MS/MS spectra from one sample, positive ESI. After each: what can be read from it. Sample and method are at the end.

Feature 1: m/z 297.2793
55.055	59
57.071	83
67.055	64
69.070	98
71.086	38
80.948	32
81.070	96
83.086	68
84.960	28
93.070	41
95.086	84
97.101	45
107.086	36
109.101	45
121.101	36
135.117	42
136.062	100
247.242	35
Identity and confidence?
Small ions: 109.101 C8H13+, 97.101 C7H13+, 95.086 C7H11+, 93.070 C7H9+, 83.086 C6H11+, 81.070 C6H9+, 71.086 C5H11+, 69.070 C5H9+, 67.055 C5H7+, 57.071 C4H9+, 55.055 C4H7+. Formula: undetermined. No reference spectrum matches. RT = 5.9 min

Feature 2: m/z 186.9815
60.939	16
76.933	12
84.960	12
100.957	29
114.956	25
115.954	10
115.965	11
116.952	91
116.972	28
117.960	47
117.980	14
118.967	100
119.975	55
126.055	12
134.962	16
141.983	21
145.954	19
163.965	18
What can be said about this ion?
Reads as inorganic or metal-containing ion. Confidence 0.80. RT = 5.9 min

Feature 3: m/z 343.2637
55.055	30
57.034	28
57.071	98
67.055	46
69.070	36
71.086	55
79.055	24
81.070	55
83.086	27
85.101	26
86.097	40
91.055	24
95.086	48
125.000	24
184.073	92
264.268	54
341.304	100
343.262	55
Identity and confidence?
Small ions: 95.086 C7H11+, 91.055 C7H7+, 86.097 C5H12N+, 85.101 C6H13+, 83.086 C6H11+, 81.070 C6H9+, 79.055 C6H7+, 71.086 C5H11+, 69.070 C5H9+, 67.055 C5H7+, 57.071 C4H9+, 57.034 C3H5O+, 55.055 C4H7+. Possible markers: 91.055 (benzyl or tropylium). Formula: undetermined. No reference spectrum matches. RT = 5.9 min

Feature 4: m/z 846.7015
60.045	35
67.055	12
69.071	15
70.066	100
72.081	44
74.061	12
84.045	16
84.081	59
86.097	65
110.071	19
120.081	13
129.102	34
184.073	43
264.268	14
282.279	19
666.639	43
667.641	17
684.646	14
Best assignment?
Neutral losses: C6H10O5 to 684.646, C6H12O6 to 666.639. Small ions: 120.081 C8H10N+, 110.071 C5H8N3+, 86.097 C5H12N+, 84.081 C5H10N+, 84.045 C4H6NO+, 74.061 C3H8NO+, 72.081 C4H10N+, 70.066 C4H8N+, 69.071 C5H9+, 67.055 C5H7+, 60.045 C2H6NO+. Possible markers: 110.071 (histidine immonium), 84.081 (lysine or pipecolate immonium), 84.045 (glutamate or glutamine fragment). Formula: undetermined. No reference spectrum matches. RT = 5.9 min

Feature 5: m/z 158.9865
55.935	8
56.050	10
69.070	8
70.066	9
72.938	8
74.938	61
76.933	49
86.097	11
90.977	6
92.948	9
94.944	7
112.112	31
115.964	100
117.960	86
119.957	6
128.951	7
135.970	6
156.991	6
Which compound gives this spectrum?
Reads as inorganic or metal-containing ion. Confidence 0.80. RT = 5.9 min

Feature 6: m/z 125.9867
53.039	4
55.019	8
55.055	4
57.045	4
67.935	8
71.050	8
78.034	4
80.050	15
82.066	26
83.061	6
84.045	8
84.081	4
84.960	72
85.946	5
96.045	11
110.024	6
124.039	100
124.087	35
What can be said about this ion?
Formula: undetermined. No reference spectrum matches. RT = 5.9 min

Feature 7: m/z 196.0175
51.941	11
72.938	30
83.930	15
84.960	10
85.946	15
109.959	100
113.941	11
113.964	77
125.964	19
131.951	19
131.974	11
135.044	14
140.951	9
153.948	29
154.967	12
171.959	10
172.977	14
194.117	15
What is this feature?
Reads as inorganic or metal-containing ion. Confidence 0.80. RT = 5.9 min

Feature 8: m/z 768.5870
55.055	14	C4H7+
56.050	15	C3H6N+
57.071	12	C4H9+
67.055	9	C5H7+
69.070	18	C5H9+
70.066	100	C4H8N+
71.086	9	C5H11+
72.081	27	C4H10N+
84.045	22	C4H6NO+
84.081	56	C5H10N+
86.097	75	C5H12N+
110.071	16
120.081	12	C8H10N+
125.000	8	C2H6O4P+
129.102	36
146.982	11
184.073	51	C5H15NO4P+
709.512	8
Which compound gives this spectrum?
Best ion formula, uncertain: C44H83NO7P+. A better scan would help confirm this. Confidence 0.72. RT = 5.9 min

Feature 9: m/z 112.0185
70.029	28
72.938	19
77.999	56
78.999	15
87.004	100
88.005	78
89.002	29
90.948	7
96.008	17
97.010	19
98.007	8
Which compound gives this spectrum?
Formula: undetermined. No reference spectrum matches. RT = 6.0 min

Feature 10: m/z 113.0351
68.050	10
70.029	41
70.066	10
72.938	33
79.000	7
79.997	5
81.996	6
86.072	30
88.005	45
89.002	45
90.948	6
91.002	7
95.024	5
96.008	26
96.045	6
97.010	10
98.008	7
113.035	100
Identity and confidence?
Composition C4H5N2O2+; not identified further. RT = 6.0 min

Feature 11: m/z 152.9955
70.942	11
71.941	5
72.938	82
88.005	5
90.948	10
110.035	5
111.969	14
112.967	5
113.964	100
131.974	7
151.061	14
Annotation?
Reads as inorganic or metal-containing ion. Confidence 0.80. RT = 6.0 min

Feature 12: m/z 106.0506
58.066	25
60.045	100	C2H6NO+ (CH2O2 lost)
60.081	11
60.958	9
63.929	7
65.926	6
79.055	13
80.050	5
85.007	6
87.044	9
88.040	13	C3H6NO2+ (H2O lost)
91.055	4
104.107	34
106.050	4	precursor
What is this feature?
[M+H]+ of C3H7NO3; best candidate, uncertain: SERINE, NC(CO)C(=O)O. Confidence 0.60. RT = 6.0 min.
Chance of each structure for C3H7NO3 [M+H]+: 60% SERINE, NC(CO)C(=O)O; 40% none of these

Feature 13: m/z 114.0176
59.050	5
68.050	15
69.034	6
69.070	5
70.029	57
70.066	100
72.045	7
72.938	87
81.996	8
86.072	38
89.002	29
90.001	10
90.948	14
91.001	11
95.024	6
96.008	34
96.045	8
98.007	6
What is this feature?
Reads as inorganic or metal-containing ion. A better scan would help confirm this. Confidence 0.78. RT = 6.0 min

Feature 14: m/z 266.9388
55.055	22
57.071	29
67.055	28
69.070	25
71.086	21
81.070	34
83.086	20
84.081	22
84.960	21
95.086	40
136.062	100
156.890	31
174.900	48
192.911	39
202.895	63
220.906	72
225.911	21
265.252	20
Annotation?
Reads as inorganic or metal-containing ion. A better scan would help confirm this. Confidence 0.78. RT = 6.1 min

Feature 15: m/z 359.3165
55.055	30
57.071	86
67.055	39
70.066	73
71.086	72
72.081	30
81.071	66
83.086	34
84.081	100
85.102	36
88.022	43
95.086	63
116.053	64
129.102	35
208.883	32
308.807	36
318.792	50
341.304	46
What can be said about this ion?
Small ions: 95.086 C7H11+, 85.102 C6H13+, 84.081 C5H10N+, 83.086 C6H11+, 81.071 C6H9+, 72.081 C4H10N+, 71.086 C5H11+, 70.066 C4H8N+, 67.055 C5H7+, 57.071 C4H9+, 55.055 C4H7+. Possible markers: 84.081 (lysine or pipecolate immonium), 70.066 (proline immonium). Formula: undetermined. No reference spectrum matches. RT = 6.1 min

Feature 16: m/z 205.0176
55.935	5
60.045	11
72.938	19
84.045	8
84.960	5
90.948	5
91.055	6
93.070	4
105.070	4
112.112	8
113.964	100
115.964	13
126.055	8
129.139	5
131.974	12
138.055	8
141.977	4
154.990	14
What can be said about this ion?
Probably not a sample metabolite as such: iron adduct ion, FeC7H9N4+. Confidence 0.94. RT = 6.2 min

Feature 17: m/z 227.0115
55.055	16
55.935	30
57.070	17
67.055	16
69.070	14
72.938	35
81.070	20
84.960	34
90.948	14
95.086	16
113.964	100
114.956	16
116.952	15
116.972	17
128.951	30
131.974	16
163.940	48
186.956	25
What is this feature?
Reads as inorganic or metal-containing ion. Confidence 0.65. RT = 6.3 min

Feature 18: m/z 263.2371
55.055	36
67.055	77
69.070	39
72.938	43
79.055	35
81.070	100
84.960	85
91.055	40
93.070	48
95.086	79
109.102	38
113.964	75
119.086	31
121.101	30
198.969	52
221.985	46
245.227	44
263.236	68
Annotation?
Neutral losses: H2O to 245.227. Small ions: 121.101 C9H13+, 119.086 C9H11+, 109.102 C8H13+, 95.086 C7H11+, 93.070 C7H9+, 91.055 C7H7+, 81.070 C6H9+, 79.055 C6H7+, 69.070 C5H9+, 67.055 C5H7+, 55.055 C4H7+. Possible markers: 91.055 (benzyl or tropylium). Formula: undetermined. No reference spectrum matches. RT = 6.3 min

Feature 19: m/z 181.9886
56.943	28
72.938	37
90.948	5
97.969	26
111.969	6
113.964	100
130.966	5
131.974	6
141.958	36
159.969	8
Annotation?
Reads as inorganic or metal-containing ion. Confidence 0.80. RT = 6.3 min

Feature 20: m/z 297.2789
55.055	49	C4H7+
57.071	52	C4H9+
67.055	48	C5H7+
69.070	100	C5H9+
71.086	35	C5H11+
81.070	81	C6H9+
83.086	67	C6H11+
84.960	39
93.070	36	C7H9+
95.086	67	C7H11+
97.102	48	C7H13+
107.086	34	C8H11+
109.101	36	C8H13+
121.101	38	C9H13+
135.117	30	C10H15+
136.062	42
232.928	31
247.242	47	C18H31+ (CH6O2 lost)
Best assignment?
A weak lead: FA 18:1 methyl ester, C19H36O2, [M+H]+. Confidence 0.62. RT = 6.3 min

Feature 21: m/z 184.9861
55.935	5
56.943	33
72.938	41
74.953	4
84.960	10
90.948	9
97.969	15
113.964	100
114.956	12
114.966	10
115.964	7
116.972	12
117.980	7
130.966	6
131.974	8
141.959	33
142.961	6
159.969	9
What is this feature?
Reads as inorganic or metal-containing ion. Confidence 0.80. RT = 6.4 min

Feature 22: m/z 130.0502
56.050	5	C3H6N+ (C2H2O3 lost)
82.066	9
84.045	100	C4H6NO+ (CH2O2 lost)
84.081	15
85.048	5
86.097	46
89.940	5
128.071	4
130.050	13	precursor
Which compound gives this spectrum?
Likely Pyroglutamic acid, O=C1CCC(C(=O)O)N1 or a close isomer (C5H7NO3, [M+H]+). Confidence 0.78. RT = 6.4 min.
Chance of each structure for C5H7NO3 [M+H]+: 44% Pyroglutamic acid, O=C1CCC(C(=O)O)N1; 3% 4-hydroxy-2,3-dihydro-1H-pyrrole-2-carboxylic acid, O=C(O)C1CC(O)=CN1; 53% none of these

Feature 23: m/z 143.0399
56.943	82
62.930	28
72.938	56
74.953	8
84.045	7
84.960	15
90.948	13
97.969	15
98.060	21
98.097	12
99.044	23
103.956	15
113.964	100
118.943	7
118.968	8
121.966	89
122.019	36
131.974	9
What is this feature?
Reads as inorganic or metal-containing ion. Confidence 0.80. RT = 6.5 min

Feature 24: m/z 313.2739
55.055	17	C4H7+
57.034	15	C3H5O+
57.071	56	C4H9+
67.055	21	C5H7+
69.070	19	C5H9+
71.086	34	C5H11+
81.070	27	C6H9+
83.086	17	C6H11+
84.960	54
91.054	59	C7H7+
95.086	33	C7H11+
109.101	16	C8H13+
149.023	18
149.059	37
174.900	32
192.911	16
248.900	37
313.273	100	precursor
Best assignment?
A weak lead: MG 16:0, C19H38O4, [M+H-H2O]+. Confidence 0.54. RT = 6.5 min

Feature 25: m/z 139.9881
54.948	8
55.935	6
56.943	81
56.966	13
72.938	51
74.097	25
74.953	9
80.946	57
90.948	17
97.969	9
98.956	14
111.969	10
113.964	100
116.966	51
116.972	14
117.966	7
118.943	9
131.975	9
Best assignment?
Reads as inorganic or metal-containing ion. Confidence 0.80. RT = 6.6 min

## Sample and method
Source: Mus musculus
Instrument: Q Exactive Plus
Material: large intestine tissue
Health: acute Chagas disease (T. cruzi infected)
Intestine segment position: B
Time: 10 days of treatment
Treatment: benznidazole
Dataset: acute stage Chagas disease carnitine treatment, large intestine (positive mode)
